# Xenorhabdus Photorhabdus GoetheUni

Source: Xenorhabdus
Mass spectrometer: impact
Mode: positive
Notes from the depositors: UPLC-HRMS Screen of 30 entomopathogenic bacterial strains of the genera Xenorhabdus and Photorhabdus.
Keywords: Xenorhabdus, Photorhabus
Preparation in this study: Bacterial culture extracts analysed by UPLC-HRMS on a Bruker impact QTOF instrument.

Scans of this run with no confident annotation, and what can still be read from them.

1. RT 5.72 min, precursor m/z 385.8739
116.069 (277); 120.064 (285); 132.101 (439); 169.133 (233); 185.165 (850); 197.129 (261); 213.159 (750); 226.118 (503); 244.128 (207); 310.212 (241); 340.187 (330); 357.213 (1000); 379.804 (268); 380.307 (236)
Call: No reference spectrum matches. No confident formula. By mass alone: 120.064 C4H10NO3+, 116.069 C5H10NO2+.

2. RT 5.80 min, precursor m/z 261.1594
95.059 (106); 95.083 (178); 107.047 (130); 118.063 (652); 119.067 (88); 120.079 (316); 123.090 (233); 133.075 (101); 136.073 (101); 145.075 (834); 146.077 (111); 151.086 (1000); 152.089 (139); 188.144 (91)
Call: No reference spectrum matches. Tentative formulas, best first: C15H21N2O2+ (score 0.50, explains 84%).

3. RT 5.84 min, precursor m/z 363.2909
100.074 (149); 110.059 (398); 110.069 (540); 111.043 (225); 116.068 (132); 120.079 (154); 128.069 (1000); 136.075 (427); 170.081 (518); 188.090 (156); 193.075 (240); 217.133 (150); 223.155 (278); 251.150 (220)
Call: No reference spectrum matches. No confident formula. By mass alone: 116.068 C5H10NO2+.

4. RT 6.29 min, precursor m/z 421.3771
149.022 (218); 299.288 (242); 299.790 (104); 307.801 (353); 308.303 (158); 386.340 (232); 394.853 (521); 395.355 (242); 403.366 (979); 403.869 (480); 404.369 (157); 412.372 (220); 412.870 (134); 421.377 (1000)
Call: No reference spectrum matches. No confident formula. Neutral losses: H2O to 403.366, H2O + NH3 to 386.340.

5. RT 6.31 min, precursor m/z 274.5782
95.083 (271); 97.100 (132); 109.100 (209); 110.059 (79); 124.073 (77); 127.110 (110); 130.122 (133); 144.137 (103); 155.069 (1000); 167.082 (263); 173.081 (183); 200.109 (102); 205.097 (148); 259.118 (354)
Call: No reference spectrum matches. No confident formula.

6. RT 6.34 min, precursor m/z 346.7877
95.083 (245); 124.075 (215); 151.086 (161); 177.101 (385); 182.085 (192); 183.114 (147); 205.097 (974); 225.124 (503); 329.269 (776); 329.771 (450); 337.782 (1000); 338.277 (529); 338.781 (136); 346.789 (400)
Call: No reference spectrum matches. No confident formula.

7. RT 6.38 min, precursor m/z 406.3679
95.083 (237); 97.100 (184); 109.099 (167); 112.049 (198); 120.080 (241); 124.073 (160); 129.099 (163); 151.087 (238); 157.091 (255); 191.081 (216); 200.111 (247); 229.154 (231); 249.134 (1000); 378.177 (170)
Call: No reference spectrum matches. No confident formula. By mass alone: 97.100 C7H13+.

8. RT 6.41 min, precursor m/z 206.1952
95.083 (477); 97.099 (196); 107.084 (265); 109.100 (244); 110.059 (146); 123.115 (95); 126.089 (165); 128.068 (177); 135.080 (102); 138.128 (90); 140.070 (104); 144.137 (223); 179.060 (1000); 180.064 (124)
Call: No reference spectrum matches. No confident formula.

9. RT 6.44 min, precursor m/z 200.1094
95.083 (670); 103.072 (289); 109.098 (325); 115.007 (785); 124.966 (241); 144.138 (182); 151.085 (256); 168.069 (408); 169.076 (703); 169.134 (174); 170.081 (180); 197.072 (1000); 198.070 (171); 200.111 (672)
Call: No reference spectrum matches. No confident formula.

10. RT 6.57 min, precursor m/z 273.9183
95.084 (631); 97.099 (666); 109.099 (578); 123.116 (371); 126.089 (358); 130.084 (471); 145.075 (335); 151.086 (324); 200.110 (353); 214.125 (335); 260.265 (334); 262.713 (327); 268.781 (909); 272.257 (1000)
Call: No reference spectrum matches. No confident formula.

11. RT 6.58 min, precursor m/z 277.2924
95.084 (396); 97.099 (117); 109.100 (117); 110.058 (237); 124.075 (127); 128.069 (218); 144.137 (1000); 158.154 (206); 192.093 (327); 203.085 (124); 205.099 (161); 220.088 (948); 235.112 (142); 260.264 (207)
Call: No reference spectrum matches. No confident formula. Neutral losses: NH3 to 260.264.

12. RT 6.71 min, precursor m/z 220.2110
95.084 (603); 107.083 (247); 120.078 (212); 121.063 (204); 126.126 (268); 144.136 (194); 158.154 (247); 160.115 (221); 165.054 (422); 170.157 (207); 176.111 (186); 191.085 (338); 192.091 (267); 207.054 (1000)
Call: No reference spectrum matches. No confident formula.

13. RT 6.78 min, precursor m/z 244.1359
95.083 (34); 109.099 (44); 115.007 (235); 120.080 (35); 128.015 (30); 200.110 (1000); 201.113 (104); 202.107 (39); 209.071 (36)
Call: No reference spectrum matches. Tentative formulas, best first: C12H22NO2S+ (score 0.60, explains 66%). The first would be C12H21NO2S as [M+H]+. If C12H22NO2S+: peaks explained: 200.110 C10H18NOS+, 109.099 C8H13+.

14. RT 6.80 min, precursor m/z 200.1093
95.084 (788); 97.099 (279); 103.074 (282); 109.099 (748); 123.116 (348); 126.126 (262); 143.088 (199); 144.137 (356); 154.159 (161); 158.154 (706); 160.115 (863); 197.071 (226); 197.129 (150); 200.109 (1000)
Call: Tentative composition C10H18NOS+. Estimated probability 0.57.
Peak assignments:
200.109 = C10H18NOS+ precursor
143.088 = C8H15S+
126.126 = C8H16N+
123.116 = C9H15+
109.099 = C8H13+
97.099 = C7H13+
95.084 = C7H11+

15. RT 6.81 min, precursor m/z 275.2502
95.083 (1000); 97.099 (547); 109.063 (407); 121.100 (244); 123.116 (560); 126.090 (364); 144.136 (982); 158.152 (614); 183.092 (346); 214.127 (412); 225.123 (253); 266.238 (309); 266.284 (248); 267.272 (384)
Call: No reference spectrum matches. No confident formula. By mass alone: 123.116 C9H15+.

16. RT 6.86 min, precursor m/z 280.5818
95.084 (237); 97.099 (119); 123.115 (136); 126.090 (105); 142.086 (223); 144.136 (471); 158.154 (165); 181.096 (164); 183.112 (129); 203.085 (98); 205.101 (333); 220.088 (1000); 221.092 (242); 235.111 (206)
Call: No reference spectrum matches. No confident formula.

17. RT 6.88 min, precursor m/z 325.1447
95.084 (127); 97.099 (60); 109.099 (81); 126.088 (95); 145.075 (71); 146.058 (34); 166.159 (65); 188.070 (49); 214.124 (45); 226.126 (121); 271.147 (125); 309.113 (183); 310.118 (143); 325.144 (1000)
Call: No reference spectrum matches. No confident formula. By mass alone: 166.159 C11H20N+, 97.099 C7H13+.

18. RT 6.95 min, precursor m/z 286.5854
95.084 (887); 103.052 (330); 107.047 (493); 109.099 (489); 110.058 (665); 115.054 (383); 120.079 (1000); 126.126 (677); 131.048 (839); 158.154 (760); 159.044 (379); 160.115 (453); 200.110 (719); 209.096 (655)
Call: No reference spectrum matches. No confident formula.

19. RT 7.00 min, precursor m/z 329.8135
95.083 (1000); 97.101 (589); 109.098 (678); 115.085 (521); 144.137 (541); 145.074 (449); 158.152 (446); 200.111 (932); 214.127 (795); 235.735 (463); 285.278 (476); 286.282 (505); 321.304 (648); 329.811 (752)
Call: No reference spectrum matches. No confident formula. By mass alone: 115.085 C5H11N2O+, 97.101 C7H13+.

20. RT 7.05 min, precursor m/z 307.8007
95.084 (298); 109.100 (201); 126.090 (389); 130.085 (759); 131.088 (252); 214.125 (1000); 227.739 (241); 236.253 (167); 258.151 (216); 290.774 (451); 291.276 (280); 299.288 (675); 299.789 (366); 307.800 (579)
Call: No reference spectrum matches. No confident formula. Neutral losses: NH3 to 290.774.

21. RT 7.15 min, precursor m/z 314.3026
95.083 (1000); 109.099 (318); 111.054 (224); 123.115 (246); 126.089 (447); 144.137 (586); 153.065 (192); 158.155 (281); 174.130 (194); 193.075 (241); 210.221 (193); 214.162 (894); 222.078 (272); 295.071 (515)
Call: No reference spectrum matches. No confident formula.

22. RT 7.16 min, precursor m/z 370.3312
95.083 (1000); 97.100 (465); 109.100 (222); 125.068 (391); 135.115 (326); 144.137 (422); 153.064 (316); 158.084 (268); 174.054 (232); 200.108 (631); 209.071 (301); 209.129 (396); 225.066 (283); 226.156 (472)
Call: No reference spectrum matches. No confident formula. By mass alone: 97.100 C7H13+.

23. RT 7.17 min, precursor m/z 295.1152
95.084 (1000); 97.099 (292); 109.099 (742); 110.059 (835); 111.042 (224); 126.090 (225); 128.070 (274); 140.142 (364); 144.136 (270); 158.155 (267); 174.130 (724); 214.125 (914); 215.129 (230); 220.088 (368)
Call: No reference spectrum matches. No confident formula. By mass alone: 97.099 C7H13+.

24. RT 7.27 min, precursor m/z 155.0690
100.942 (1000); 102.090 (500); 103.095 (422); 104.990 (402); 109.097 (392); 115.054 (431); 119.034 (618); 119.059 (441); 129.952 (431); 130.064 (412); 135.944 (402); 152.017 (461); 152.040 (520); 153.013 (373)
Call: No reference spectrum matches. No confident formula.

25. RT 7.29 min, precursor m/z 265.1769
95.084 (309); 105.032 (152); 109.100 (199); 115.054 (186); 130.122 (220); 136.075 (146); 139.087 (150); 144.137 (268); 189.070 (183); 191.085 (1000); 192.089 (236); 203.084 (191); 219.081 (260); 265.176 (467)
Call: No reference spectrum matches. No confident formula.

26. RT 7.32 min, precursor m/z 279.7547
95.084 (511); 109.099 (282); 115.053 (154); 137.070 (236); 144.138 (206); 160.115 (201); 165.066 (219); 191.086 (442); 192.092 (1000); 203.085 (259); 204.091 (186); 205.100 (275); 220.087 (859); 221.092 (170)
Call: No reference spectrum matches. No confident formula.

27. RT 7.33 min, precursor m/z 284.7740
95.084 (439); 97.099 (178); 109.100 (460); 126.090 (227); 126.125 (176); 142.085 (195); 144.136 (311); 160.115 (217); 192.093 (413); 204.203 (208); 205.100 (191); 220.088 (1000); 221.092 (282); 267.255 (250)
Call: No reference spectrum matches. No confident formula.

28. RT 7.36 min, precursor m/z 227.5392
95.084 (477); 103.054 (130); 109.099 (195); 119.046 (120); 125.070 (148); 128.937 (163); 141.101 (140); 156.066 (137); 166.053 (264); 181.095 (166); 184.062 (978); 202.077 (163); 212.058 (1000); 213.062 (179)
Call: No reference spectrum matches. No confident formula.

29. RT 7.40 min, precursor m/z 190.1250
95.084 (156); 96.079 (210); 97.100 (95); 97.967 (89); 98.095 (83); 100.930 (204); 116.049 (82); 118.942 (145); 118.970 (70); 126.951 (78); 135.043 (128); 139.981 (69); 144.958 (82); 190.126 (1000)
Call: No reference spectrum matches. No confident formula. By mass alone: 98.095 C6H12N+, 97.100 C7H13+.
